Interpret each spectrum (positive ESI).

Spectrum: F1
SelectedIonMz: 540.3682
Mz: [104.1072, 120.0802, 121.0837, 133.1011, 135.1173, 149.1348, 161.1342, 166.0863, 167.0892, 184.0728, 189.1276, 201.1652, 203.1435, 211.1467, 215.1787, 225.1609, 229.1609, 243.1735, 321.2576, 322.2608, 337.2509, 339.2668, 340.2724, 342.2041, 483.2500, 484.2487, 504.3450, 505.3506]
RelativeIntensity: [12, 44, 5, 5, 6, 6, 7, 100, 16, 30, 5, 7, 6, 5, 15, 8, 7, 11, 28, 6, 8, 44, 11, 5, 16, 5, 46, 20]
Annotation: [M+H]+ of C33H49NO5, probably Phe-DCA, CC(CCC(=O)NC(Cc1ccccc1)C(=O)O)C1CCC2C3CCC4CC(O)CCC4(C)C3CC(O)C12C. Class: Steroids and steroid derivatives. Estimated probability 0.71. RT = 396 s.
Structure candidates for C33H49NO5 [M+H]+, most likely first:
  Phe-DCA, CC(CCC(=O)NC(Cc1ccccc1)C(=O)O)C1CCC2C3CCC4CC(O)CCC4(C)C3CC(O)C12C 71%
  Phenylalanine conjugated chenodeoxycholic acid, CC(CCC(=O)NC(Cc1ccccc1)C(=O)O)C1CCC2C3C(O)CC4CC(O)CCC4(C)C3CCC12C 4%
  none of these 25%
Peaks:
  321.2576: C24H33+
  243.1735: C17H23O+
  215.1787: C16H23+
  203.1435: C14H19O+
  189.1276: C13H17O+
  184.0728: C9H12O4+•
  166.0863: C9H12NO2+ (*NC(Cc1ccccc1)C(=O)O)
  135.1173: C10H15+
  133.1011: C10H13+
  120.0802: C8H10N+ phenylalanine immonium
  104.1072: C5H14NO+

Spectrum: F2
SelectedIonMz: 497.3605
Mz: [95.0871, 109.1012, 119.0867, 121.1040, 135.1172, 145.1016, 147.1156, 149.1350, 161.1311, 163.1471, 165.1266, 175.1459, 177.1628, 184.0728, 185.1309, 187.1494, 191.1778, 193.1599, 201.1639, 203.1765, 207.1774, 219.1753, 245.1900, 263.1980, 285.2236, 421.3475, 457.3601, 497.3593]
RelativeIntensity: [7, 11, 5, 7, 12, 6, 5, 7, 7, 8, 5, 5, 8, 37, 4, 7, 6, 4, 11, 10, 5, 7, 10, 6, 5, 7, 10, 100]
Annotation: Low-mass fragments fit 145.1016 C11H13+, 135.1172 C10H15+, 109.1012 C8H13+. RT = 401 s

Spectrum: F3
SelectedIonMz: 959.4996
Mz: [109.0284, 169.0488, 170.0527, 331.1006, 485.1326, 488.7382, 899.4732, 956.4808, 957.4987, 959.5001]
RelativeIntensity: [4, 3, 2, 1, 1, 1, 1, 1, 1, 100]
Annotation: C49H76NaO17+; most likely C49H76O17 as [M+Na]+. No structure assigned. This ion alone may not settle the call. Estimated probability 0.84. RT = 412 s.
Peaks:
  959.5001: C49H76NaO17+ precursor
  899.4732: C47H72NaO15+
  331.1006: C12H20NaO9+
  169.0488: C8H9O4+
  109.0284: C6H5O2+

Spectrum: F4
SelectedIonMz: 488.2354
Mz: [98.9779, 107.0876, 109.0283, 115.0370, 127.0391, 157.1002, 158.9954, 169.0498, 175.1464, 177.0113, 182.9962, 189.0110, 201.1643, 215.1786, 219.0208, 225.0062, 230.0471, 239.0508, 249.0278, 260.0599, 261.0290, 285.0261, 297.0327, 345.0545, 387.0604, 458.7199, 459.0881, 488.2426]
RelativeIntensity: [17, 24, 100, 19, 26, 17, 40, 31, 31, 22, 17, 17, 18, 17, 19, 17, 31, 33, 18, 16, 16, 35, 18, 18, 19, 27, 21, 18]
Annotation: Low-mass fragments fit 169.0498 C8H9O4+, 127.0391 C6H7O3+, 109.0283 C6H5O2+. RT = 413 s

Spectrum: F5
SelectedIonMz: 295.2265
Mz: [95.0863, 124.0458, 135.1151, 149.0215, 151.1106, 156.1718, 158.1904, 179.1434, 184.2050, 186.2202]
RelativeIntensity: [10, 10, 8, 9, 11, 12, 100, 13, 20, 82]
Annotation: Composition C18H31O3+; not identified further. This scan alone may not settle the call. Some main peaks are unassigned, so the spectrum may be mixed. RT = 419 s

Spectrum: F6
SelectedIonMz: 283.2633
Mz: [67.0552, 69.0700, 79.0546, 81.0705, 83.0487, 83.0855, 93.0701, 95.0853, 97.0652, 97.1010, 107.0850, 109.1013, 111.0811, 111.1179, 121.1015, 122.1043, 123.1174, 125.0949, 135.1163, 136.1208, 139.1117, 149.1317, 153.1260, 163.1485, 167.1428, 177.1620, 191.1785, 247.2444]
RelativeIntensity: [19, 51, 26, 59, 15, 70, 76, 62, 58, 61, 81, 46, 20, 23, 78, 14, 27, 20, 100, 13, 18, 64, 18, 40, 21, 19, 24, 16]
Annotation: C18H35O2+; most likely C18H34O2 as [M+H]+. No structure assigned. Estimated probability 0.86. RT = 446 s.
Peaks:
  167.1428: C11H19O+
  149.1317: C11H17+
  139.1117: C9H15O+
  135.1163: C10H15+
  123.1174: C9H15+
  121.1015: C9H13+
  111.0811: C7H11O+
  109.1013: C8H13+
  107.0850: C8H11+
  97.1010: C7H13+
  97.0652: C6H9O+
  95.0853: C7H11+
  93.0701: C7H9+
  83.0855: C6H11+
  83.0487: C5H7O+
  81.0705: C6H9+
  79.0546: C6H7+
  69.0700: C5H9+
  67.0552: C5H7+

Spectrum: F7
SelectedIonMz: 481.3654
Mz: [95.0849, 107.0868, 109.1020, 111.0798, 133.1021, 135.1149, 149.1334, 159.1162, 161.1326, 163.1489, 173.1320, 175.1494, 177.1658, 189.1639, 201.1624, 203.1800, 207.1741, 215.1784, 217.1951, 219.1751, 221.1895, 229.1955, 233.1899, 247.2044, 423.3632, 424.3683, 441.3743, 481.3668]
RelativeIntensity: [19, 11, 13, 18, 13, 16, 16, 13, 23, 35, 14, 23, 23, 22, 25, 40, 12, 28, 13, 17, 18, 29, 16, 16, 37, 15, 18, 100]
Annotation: C30H50NaO3+; most likely C30H50O3 as [M+Na]+. No structure assigned. Estimated probability 0.86. RT = 453 s.
Peaks:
  481.3668: C30H50NaO3+ precursor
  423.3632: C30H47O+
  233.1899: C16H25O+
  229.1955: C17H25+
  221.1895: C15H25O+
  219.1751: C15H23O+
  217.1951: C16H25+
  215.1784: C16H23+
  207.1741: C14H23O+
  203.1800: C15H23+
  189.1639: C14H21+
  173.1320: C13H17+
  163.1489: C12H19+
  161.1326: C12H17+
  159.1162: C12H15+
  149.1334: C11H17+
  133.1021: C10H13+
  111.0798: C7H11O+
  109.1020: C8H13+
  95.0849: C7H11+

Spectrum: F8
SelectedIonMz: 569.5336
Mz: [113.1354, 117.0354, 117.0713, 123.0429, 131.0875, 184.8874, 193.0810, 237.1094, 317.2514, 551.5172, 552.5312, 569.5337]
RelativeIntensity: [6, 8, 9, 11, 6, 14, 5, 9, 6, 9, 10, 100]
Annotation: Likely inorganic or metal-containing ion. This scan alone may not settle the call. Estimated probability 0.78. RT = 516 s

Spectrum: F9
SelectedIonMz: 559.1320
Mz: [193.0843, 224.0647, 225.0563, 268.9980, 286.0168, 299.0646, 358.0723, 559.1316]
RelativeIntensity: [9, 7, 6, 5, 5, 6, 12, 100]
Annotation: C25H27N4O7S2+; most likely C25H26N4O7S2 as [M+H]+. No structure assigned. This scan alone may not settle the call. Estimated probability 0.74. RT = 518 s.
Structure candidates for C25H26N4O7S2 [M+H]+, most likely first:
  COc1cccc(C=NNC(=O)C2CN(S(=O)(=O)c3ccccc3)CCN2S(=O)(=O)c2ccccc2)c1O 26%
  COc1cc(C=NNC(=O)C2CN(S(=O)(=O)c3ccccc3)CCN2S(=O)(=O)c2ccccc2)ccc1O 7%
  none of these 67%
Peaks:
  559.1316: C25H27N4O7S2+ precursor
  358.0723: C22H16NS2+
  268.9980: C8H5N4O5S+
  193.0843: C9H11N3O2+•

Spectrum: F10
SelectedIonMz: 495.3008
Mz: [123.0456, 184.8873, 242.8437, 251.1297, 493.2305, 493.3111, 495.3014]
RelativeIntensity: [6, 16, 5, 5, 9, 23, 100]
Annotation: Ion formula probably C33H39N2O2+. This scan alone may not settle the call. RT = 567 s

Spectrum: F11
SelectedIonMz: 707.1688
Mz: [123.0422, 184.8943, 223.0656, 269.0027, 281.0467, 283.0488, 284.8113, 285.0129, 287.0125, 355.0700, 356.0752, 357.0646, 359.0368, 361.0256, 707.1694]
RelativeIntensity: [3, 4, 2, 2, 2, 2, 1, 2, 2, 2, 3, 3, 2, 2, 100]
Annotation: Likely siloxane background ion. This scan alone may not settle the call. Estimated probability 0.93. RT = 581 s

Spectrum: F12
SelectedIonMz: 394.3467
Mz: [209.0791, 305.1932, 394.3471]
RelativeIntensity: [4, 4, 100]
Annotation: Composition C28H44N+; not identified further. This scan alone may not settle the call. RT = 606 s

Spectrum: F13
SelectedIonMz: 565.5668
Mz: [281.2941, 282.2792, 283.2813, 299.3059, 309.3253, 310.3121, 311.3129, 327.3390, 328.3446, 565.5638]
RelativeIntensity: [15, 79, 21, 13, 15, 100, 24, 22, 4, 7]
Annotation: Ion formula probably C36H73N2O2+. This spectrum alone may not be enough to confirm it. RT = 612 s

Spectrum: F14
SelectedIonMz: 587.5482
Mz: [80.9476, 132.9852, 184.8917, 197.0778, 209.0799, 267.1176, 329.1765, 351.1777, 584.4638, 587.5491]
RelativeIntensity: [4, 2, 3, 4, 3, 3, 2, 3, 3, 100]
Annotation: Composition C36H72N2NaO2+; not identified further. This ion alone may not settle the call. RT = 612 s

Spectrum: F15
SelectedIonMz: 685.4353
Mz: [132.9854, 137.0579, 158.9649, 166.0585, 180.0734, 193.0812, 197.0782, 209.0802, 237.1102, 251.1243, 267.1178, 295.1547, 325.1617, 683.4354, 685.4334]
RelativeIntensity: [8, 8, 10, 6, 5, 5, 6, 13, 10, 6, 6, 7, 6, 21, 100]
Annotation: Ion formula probably C42H63NaO4P+. This ion alone may not settle the call. RT = 662 s

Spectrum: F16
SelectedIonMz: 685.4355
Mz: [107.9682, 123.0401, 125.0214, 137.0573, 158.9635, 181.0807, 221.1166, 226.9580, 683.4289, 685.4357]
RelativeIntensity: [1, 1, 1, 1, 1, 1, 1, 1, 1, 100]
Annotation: Ion formula probably C42H63NaO4P+. This scan alone may not settle the call. RT = 685 s

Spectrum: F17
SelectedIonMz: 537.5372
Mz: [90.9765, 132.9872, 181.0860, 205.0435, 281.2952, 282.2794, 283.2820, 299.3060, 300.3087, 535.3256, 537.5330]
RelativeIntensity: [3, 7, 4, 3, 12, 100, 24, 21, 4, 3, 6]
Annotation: C34H69N2O2+; most likely C34H68N2O2 as [M+H]+. No structure assigned. This scan alone may not settle the call. Estimated probability 0.71. RT = 699 s.
Structure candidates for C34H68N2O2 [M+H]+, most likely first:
  N-[2-(hexadecanoylamino)ethyl]hexadecanamide, CCCCCCCCCCCCCCCC(=O)NCCNC(=O)CCCCCCCCCCCCCCC 40%
  none of these 60%
Peaks:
  537.5330: C34H69N2O2+ precursor
  299.3060: C18H39N2O+
  282.2794: C18H36NO+
  281.2952: C18H37N2+

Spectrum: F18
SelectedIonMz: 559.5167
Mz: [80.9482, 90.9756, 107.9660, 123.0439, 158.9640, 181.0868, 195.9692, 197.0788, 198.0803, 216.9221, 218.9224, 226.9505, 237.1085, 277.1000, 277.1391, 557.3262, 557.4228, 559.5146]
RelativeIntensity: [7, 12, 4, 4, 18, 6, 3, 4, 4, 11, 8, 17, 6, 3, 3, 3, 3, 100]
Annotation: Likely inorganic or metal-containing ion. Estimated probability 0.80. RT = 714 s

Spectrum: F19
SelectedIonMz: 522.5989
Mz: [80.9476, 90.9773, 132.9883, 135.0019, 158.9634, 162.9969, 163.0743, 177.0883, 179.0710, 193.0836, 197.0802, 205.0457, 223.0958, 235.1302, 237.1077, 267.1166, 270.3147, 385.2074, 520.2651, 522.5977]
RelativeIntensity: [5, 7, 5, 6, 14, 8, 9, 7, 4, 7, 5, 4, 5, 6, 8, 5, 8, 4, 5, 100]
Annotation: Ion formula probably C36H76N+. This scan alone may not settle the call. RT = 716 s

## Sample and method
Species: Acinonyx jubatus
Acquired on: maXis
Health: unhealthy
Method: C18 positive ESI maXis
Material: feces
Treatment: original diet (Special Beef)
Data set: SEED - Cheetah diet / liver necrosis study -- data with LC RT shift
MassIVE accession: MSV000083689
